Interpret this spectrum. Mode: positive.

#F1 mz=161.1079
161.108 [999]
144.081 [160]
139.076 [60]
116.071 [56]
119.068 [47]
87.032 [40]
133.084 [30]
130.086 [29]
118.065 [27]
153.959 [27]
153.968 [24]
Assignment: C10H13N2+; most likely C10H12N2 as [M+H]+. No structure assigned. CE 20.

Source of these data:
Organism: Bacteroides uniformis
Acquired on: Thermo Orbitrap Exploris 480
Study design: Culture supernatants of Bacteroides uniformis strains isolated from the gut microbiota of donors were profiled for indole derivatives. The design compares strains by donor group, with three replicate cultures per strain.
Medium: tryptic soy broth
Material: culture supernatant
Strain: strain E2
Sample: condition: Control; sample source: Human gut bacteria
Dataset: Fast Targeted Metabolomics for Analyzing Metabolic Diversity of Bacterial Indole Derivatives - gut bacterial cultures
